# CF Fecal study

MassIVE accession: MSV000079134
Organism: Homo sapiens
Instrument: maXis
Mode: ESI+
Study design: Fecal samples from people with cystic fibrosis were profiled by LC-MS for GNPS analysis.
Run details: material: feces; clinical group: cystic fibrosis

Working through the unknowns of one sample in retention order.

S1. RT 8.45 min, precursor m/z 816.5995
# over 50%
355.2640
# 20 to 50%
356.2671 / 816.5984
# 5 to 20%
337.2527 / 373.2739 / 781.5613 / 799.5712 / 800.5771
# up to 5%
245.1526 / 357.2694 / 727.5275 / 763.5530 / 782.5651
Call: Likely formula C48H78O9 ([M+NH4]+, ion C48H82NO9+). Confidence 0.72.
Fragment ions: 245.1526 = C16H21O2+; 337.2527 = C24H33O+; 355.2640 = C24H35O2+; 373.2739 = C24H37O3+; 727.5275 = C48H71O5+ (loss of H11NO4); 763.5530 = C48H75O7+ (loss of 2 H2O + NH3); 781.5613 = C48H77O8+ (loss of H2O + NH3); 799.5712 = C48H79O9+ (loss of NH3); 816.5984 = precursor
Structure candidates for C48H78O9 [M+NH4]+, most likely first: CC(CCC(=O)OC1CCC2(C)C(C1)CC(O)C1C2CC(O)C2(C)C(C(C)CCC(=O)O)CCC12)C1CCC2C3C(O)CC4CC(O)CCC4(C)C3CC(O)C12C (27%); CC(CCC(=O)OC(=O)CCC(C)C1CCC2C3C(O)CC4CC(O)CCC4(C)C3CC(O)C12C)C1CCC2C3C(O)CC4CC(O)CCC4(C)C3CC(O)C12C (9%); CC(CCC(=O)O)C1CCC2C3C(O)CC4CCCC(C5CC(O)CC6CC(O)C7C8CCC(C(C)CCC(=O)O)C8(C)C(O)CC7C65C)C4(C)C3CC(O)C12C (6%); not listed (58%)

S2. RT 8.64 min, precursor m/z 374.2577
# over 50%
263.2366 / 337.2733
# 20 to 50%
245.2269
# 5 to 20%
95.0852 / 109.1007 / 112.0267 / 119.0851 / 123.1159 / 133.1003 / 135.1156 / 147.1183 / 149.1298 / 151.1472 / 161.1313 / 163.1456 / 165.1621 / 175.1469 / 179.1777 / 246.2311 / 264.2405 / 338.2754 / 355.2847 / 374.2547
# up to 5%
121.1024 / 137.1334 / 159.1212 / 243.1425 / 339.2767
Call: Ion formula probably C25H32N3+.

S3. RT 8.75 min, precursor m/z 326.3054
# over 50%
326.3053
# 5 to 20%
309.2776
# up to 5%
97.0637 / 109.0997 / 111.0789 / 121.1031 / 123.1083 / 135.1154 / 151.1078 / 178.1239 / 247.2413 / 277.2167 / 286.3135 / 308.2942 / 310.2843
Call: Likely formula C20H39NO2 ([M+H]+, ion C20H40NO2+).

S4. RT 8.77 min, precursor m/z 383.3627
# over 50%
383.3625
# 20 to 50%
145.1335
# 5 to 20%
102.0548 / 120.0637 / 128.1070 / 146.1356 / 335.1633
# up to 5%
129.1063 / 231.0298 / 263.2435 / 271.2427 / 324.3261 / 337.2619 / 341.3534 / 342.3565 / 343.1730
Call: Formula candidates: C23H47N2O2+ (45% of fragment height). Small ions: 145.1335 C7H17N2O+, 128.1070 C7H14NO+, 102.0548 C4H8NO2+.

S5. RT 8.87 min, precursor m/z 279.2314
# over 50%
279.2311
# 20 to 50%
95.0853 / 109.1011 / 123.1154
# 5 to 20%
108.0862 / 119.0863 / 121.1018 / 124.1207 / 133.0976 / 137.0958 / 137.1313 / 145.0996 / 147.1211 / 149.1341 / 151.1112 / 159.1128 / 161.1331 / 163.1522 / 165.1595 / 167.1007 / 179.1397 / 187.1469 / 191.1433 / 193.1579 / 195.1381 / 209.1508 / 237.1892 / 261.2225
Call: Ion formula probably C18H31O2+. This spectrum alone may not be enough to confirm it.

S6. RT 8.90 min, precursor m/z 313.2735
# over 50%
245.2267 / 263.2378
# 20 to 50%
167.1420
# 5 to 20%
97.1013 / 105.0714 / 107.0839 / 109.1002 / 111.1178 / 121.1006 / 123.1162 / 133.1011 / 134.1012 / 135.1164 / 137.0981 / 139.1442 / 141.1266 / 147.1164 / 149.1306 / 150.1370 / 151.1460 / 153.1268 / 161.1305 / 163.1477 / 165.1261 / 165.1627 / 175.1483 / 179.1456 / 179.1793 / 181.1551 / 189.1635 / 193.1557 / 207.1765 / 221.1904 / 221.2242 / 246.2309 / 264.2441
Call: A weak lead: FA 18:1;O methyl ester, C19H36O3, [M+H]+. Confidence 0.64.
Fragment ions: 97.1013 = C7H13+; 109.1002 = C8H13+; 121.1006 = C9H13+; 123.1162 = C9H15+; 133.1011 = C10H13+; 135.1164 = C10H15+; 141.1266 = C9H17O+; 147.1164 = C11H15+; 153.1268 = C10H17O+; 163.1477 = C12H19+; 165.1627 = C12H21+; 167.1420 = C11H19O+; 179.1793 = C13H23+; 245.2267 = C18H29+ (loss of CH8O3); 263.2378 = C18H31O+ (loss of CH6O2)

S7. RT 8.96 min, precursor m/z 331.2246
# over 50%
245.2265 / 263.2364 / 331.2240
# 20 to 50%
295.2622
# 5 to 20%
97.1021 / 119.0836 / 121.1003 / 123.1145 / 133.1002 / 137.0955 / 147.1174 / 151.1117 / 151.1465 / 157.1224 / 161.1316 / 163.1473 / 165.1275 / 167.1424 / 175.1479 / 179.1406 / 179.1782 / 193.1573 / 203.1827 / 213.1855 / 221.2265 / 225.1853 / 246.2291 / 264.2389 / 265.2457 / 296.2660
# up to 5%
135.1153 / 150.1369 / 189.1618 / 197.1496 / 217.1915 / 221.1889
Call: Ion formula probably C19H32NaO3+. Another ion of the same compound would help confirm this. Confidence 0.88.
Fragment ions: 121.1003 = C9H13+; 133.1002 = C10H13+; 137.0955 = C9H13O+; 147.1174 = C11H15+; 151.1117 = C10H15O+; 157.1224 = C9H17O2+; 161.1316 = C12H17+; 163.1473 = C12H19+; 165.1275 = C11H17O+; 167.1424 = C11H19O+; 175.1479 = C13H19+; 179.1406 = C10H20NaO+; 179.1782 = C13H23+; 193.1573 = C13H21O+; 213.1855 = C13H25O2+; 221.1889 = C15H25O+; 221.2265 = C16H29+; 225.1853 = C14H25O2+; 245.2265 = C18H29+ (loss of CH3NaO3); 263.2364 = C18H31O+ (loss of CHNaO2); 331.2240 = precursor

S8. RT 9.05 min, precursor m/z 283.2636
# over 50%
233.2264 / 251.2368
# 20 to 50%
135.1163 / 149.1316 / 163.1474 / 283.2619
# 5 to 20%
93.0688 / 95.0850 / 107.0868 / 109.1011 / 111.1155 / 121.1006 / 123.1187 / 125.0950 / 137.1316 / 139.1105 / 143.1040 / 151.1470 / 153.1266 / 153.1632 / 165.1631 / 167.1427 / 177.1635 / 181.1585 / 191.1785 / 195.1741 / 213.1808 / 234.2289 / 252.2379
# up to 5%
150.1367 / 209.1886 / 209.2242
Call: A weak lead: FA 17:1 methyl ester, C18H34O2, [M+H]+. Confidence 0.53.
Fragment ions: 93.0688 = C7H9+; 95.0850 = C7H11+; 109.1011 = C8H13+; 121.1006 = C9H13+; 125.0950 = C8H13O+; 135.1163 = C10H15+; 137.1316 = C10H17+; 139.1105 = C9H15O+; 149.1316 = C11H17+; 151.1470 = C11H19+; 153.1266 = C10H17O+; 153.1632 = C11H21+; 165.1631 = C12H21+; 167.1427 = C11H19O+; 181.1585 = C12H21O+; 195.1741 = C13H23O+ (loss of C5H12O); 209.1886 = C14H25O+ (loss of C4H10O); 233.2264 = C17H29+ (loss of CH6O2); 251.2368 = C17H31O+ (loss of CH4O); 283.2619 = precursor

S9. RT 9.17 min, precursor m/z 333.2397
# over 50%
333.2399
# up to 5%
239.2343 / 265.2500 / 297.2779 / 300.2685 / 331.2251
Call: The ion is C19H34NaO3+. Another ion of the same compound would help confirm this.

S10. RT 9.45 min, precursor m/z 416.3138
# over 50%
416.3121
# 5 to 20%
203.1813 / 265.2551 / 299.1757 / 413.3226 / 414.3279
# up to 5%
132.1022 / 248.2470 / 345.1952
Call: The ion is C24H43NNaO3+. Another ion of the same compound would help confirm this.

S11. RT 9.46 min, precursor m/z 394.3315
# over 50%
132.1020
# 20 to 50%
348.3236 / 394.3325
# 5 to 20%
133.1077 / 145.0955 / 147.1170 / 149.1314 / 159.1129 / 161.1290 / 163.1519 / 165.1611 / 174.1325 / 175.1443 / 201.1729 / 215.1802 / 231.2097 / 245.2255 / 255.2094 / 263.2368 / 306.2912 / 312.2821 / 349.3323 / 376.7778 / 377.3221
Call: A weak lead: FA 18:2 amide of leucine, C24H43NO3, [M+H]+. Confidence 0.68.
Fragment ions: 132.1020 = C6H14NO2+; 147.1170 = C11H15+; 149.1314 = C11H17+; 215.1802 = C16H23+; 231.2097 = C17H27+; 245.2255 = C18H29+; 263.2368 = C18H31O+; 348.3236 = C23H42NO+ (loss of CH2O2); 394.3325 = precursor

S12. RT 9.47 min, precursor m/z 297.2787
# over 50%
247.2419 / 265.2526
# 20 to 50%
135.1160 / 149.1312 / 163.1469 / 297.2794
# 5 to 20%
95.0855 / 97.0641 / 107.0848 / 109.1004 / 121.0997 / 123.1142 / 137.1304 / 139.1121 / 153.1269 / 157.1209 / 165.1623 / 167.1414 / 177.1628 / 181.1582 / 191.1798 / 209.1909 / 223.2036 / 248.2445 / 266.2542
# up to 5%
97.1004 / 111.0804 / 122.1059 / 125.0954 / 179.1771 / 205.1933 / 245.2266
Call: Likely formula C19H36O2 ([M+H]+, ion C19H37O2+). Class: Fatty Acyls. Confidence 0.96.
Fragment ions: 95.0855 = C7H11+; 97.0641 = C6H9O+; 97.1004 = C7H13+; 107.0848 = C8H11+; 109.1004 = C8H13+; 111.0804 = C7H11O+; 125.0954 = C8H13O+; 135.1160 = C10H15+; 139.1121 = C9H15O+; 153.1269 = C10H17O+; 163.1469 = C12H19+; 181.1582 = C12H21O+; 245.2266 = C18H29+ (loss of CH8O2); 247.2419 = C18H31+ (loss of CH6O2); 265.2526 = C18H33O+ (loss of CH4O); 297.2794 = precursor

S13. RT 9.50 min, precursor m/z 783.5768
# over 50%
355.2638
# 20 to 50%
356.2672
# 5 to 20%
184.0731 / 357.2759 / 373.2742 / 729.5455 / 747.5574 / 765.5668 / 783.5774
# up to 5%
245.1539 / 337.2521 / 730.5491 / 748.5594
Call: Ion formula probably C48H79O8+. Another ion of the same compound would help confirm this. Confidence 0.72.
Fragment ions: 184.0731 = C9H12O4+•; 245.1539 = C16H21O2+; 337.2521 = C24H33O+; 355.2638 = C24H35O2+; 373.2742 = C24H37O3+; 729.5455 = C48H73O5+ (loss of 3 H2O); 747.5574 = C48H75O6+ (loss of 2 H2O); 765.5668 = C48H77O7+ (loss of H2O); 783.5774 = precursor

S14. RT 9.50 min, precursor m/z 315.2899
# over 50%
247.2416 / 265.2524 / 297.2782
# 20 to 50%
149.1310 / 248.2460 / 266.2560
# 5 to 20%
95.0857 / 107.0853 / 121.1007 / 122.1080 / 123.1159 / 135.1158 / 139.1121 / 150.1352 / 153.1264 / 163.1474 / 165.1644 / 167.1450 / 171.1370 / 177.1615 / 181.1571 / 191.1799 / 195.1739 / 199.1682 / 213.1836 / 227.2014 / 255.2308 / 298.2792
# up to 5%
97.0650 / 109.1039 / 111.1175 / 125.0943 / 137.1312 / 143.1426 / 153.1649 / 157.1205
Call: [M+H]+ of C19H38O3; a weak lead is methyl 11-hydroxyoctadecanoate, CCCCCCCC(O)CCCCCCCCCC(=O)OC or something close to it. Class: Fatty Acyls. Confidence 0.53.
Fragment ions: 95.0857 = C7H11+; 97.0650 = C6H9O+; 107.0853 = C8H11+; 111.1175 = C8H15+; 121.1007 = C9H13+; 123.1159 = C9H15+; 135.1158 = C10H15+; 139.1121 = C9H15O+; 143.1426 = C9H19O+; 153.1264 = C10H17O+; 163.1474 = C12H19+; 165.1644 = C12H21+; 171.1370 = C10H19O2+; 199.1682 = C12H23O2+; 213.1836 = C13H25O2+; 227.2014 = C14H27O2+ (loss of C5H12O); 247.2416 = C18H31+ (loss of CH8O3); 255.2308 = C16H31O2+ (loss of C3H8O); 265.2524 = C18H33O+ (loss of CH6O2); 297.2782 = C19H37O2+ (loss of H2O)
Structure candidates for C19H38O3 [M+H]+, most likely first: methyl 10-hydroxyoctadecanoate, CCCCCCCCC(O)CCCCCCCCC(=O)OC (15%); methyl 11-hydroxyoctadecanoate, CCCCCCCC(O)CCCCCCCCCC(=O)OC (11%); Methyl 12-hydroxyoctadecanoate, CCCCCCC(O)CCCCCCCCCCC(=O)OC (9%); methyl 13-hydroxyoctadecanoate, CCCCCC(O)CCCCCCCCCCCC(=O)OC (9%); methyl (9R)-9-hydroxyoctadecanoate, CCCCCCCCCC(O)CCCCCCCC(=O)OC (9%); not listed (47%)

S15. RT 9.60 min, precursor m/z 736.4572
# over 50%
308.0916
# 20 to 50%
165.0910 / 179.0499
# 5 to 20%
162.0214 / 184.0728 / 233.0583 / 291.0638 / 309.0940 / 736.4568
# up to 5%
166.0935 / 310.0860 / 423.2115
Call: Likely formula C39H65N3O8S ([M+H]+, ion C39H66N3O8S+). Confidence 0.88.
Fragment ions: 162.0214 = C5H8NO3S+; 165.0910 = C10H13O2+; 179.0499 = C8H9N3S+•; 423.2115 = C21H31N2O7+; 736.4568 = precursor

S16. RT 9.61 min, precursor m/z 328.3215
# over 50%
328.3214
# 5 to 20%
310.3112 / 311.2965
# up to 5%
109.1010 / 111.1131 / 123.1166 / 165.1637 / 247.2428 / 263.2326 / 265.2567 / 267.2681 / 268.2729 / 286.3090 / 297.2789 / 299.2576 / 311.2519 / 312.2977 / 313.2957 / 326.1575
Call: Likely formula C20H41NO2 ([M+H]+, ion C20H42NO2+). Class: Organonitrogen compounds. Confidence 0.84.
Fragment ions: 109.1010 = C8H13+; 123.1166 = C9H15+; 165.1637 = C12H21+; 247.2428 = C18H31+ (loss of C2H11NO2); 267.2681 = C18H35O+ (loss of C2H7NO); 286.3090 = C18H40NO+ (loss of C2H2O); 297.2789 = C19H37O2+ (loss of CH5N); 310.3112 = C20H40NO+ (loss of H2O); 328.3214 = precursor
Structure candidates for C20H41NO2 [M+H]+, most likely first: NAE 18:0, CCCCCCCCCCCCCCCCCC(=O)NCCO (30%); not listed (70%)
